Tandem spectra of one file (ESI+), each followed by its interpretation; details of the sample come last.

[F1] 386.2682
386.268	100	precursor
369.260	10
368.257	58	C24H34NO2+ loss of H2O
358.274	5	C23H36NO2+ loss of CO
323.257	7
311.187	5
217.158	4	C15H21O+ loss of C9H15NO2
215.110	6
214.107	93
199.148	9	C15H19+ loss of C9H17NO3
196.133	25	C11H18NO2+ loss of C13H18O
196.096	9	C10H14NO3+ loss of C14H22
191.179	17	C14H23+ loss of C10H13NO3
189.163	7	C14H21+ loss of C10H15NO3
187.148	5	C14H19+ loss of C10H17NO3
183.138	3
182.117	7	C10H16NO2+
175.148	10	C13H19+
173.132	28	C13H17+
170.117	47	C9H16NO2+
147.117	4	C11H15+
145.101	4	C11H13+
135.117	5	C10H15+
121.101	6	C9H13+
119.085	6	C9H11+
109.101	4
95.085	8	C7H11+
81.070	5	C6H9+
Annotation: C24H36NO3+; most likely C24H35NO3 as [M+H]+. No structure assigned. (p = 0.91). Elutes at 426 s.

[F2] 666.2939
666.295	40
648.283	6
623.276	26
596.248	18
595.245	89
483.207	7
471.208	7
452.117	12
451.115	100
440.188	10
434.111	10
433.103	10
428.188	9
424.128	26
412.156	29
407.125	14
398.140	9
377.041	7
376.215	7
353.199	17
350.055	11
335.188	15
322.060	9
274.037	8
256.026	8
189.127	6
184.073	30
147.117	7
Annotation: Low-mass fragments fit 147.117 C11H15+. Formula: undetermined. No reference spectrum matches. Elutes at 422 s.

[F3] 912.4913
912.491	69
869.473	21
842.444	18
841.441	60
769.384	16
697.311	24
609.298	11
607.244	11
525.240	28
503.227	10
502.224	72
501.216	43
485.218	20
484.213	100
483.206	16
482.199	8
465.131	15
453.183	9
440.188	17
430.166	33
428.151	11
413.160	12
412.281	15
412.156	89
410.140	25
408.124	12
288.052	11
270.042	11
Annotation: Formula: undetermined. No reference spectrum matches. Elutes at 440 s.

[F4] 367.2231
367.223	100	precursor
218.078	2
178.055	4
177.052	81	C8H10NaO3+ loss of C14H22
Annotation: Ion formula probably C22H32NaO3+. Likely class: Prenol lipids. (p = 0.81). Elutes at 447 s.
Possible structures for C22H32O3 [M+Na]+ (probability): Tricycloalternarene 4a, COC1CCC(=O)C2=C1OC1(C)CC=C(C(C)CCC=C(C)C)C1C2, p=19%; Tricycloalternarene 4b, COC1CCC2=C(CC3C(C(C)CCC=C(C)C)=CCC3(C)O2)C1=O, p=16%; other, p=65%

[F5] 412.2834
412.283	54	precursor
395.276	4
394.273	25	C26H36NO2+ loss of H2O
384.289	8	C25H38NO2+ loss of CO
271.205	6	C19H27O+ loss of C7H11NO2
243.174	4	C17H23O+ loss of C9H15NO2
231.174	9	C16H23O+ loss of C10H15NO2
225.163	11	C17H21+ loss of C9H17NO3
224.164	6	C13H22NO2+ loss of C13H16O
217.195	9	C16H25+ loss of C10H13NO3
215.110	6
214.107	100
213.163	14	C16H21+ loss of C10H17NO3
201.163	5	C15H21+
196.133	8	C11H18NO2+
196.096	10	C10H14NO3+
183.120	5
182.117	70	C10H16NO2+
170.117	17	C9H16NO2+
161.132	5	C12H17+
143.085	9	C11H11+
121.101	3
119.085	4	C9H11+
109.101	5	C8H13+
107.085	4
97.065	4	C6H9O+
95.085	5	C7H11+
69.070	3
Annotation: The ion is C26H38NO3+. Likely class: Prenol lipids. (p = 0.99). Elutes at 435 s.

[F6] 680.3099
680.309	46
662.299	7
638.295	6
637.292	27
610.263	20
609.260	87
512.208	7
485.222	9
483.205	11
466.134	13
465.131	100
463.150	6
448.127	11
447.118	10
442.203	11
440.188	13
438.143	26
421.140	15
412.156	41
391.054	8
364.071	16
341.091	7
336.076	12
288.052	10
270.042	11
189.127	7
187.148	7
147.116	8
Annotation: Low-mass fragments fit 147.116 C11H15+. Formula: undetermined. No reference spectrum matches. Elutes at 430 s.

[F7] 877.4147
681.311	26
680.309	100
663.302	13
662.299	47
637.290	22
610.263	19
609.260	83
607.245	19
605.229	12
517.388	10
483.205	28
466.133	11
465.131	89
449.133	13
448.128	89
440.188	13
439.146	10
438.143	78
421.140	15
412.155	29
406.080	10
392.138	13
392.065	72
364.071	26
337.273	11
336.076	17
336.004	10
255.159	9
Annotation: Formula: undetermined. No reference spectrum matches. Elutes at 437 s.

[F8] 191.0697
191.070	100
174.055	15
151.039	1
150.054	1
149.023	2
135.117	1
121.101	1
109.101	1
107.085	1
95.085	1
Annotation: Reads as calcium adduct ion (CaC5H15N2O3+). (p = 0.57). Elutes at 431 s.

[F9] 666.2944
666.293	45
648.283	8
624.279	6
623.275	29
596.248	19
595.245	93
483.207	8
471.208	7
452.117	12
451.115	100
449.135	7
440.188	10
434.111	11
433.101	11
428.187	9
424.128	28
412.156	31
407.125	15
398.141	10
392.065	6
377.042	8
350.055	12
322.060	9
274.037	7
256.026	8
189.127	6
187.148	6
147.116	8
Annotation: Low-mass fragments fit 147.116 C11H15+. Formula: undetermined. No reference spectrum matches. Elutes at 444 s.

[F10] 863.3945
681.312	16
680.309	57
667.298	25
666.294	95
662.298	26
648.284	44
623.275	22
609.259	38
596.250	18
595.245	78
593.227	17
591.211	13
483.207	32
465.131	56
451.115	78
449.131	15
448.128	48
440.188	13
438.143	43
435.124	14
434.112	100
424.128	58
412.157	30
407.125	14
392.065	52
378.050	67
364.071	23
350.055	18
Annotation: Formula: undetermined. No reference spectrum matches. Elutes at 449 s.

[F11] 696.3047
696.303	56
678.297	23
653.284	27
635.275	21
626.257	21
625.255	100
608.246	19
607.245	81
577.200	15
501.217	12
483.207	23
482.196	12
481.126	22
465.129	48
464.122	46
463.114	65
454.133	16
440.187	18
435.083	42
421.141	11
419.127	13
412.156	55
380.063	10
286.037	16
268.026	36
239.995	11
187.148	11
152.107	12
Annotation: Low-mass fragments fit 152.107 C9H14NO+. Ranked ion formulas (unconfirmed): C43H42N3O6+ 0.33. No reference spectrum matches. Elutes at 441 s.

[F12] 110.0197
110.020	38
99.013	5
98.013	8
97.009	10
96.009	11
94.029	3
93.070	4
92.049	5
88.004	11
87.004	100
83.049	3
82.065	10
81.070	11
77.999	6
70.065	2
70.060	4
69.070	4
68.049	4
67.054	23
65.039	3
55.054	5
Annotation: Reads as magnesium adduct ion (MgC2H4N3O+). This scan alone may not settle the call. (p = 0.89). Elutes at 445 s.

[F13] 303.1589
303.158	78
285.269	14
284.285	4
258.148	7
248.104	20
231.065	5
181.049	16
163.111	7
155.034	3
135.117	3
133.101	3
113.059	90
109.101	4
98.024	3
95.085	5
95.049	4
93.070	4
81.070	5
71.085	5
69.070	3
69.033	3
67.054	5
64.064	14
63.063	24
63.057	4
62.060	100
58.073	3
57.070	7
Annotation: Ion formula probably C18H23O4+. This scan alone may not settle the call. Elutes at 449 s.

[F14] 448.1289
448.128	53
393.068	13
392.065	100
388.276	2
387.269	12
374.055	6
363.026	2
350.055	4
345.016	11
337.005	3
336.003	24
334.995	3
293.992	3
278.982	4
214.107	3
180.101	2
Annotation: Reads as metal adduct ion. (p = 0.50). Elutes at 432 s.

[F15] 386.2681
386.267	100	precursor
369.260	9
368.257	55	C24H34NO2+ loss of H2O
358.273	4	C23H36NO2+ loss of CO
325.328	10
324.325	30
311.187	5
300.289	14
282.278	11
215.110	6
214.107	84
199.148	8	C15H19+ loss of C9H17NO3
196.133	23	C11H18NO2+ loss of C13H18O
196.096	8	C10H14NO3+ loss of C14H22
191.179	16	C14H23+ loss of C10H13NO3
189.163	6	C14H21+ loss of C10H15NO3
182.117	7	C10H16NO2+
175.148	10	C13H19+
173.132	27	C13H17+
170.117	42	C9H16NO2+
147.117	4	C11H15+
135.117	4	C10H15+
130.122	9	C7H16NO+
121.101	4	C9H13+
119.085	6	C9H11+
95.085	8	C7H11+
81.070	4	C6H9+
60.045	21	C2H6NO+
Annotation: C24H36NO3+; most likely C24H35NO3 as [M+H]+. No structure assigned. (p = 0.89). Elutes at 438 s.

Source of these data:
Organism: Alternaria
Acquired on: Q Exactive
This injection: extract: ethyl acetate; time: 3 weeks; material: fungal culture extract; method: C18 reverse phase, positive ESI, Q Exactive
Project: Chemical and Genetic Fungal Diversity
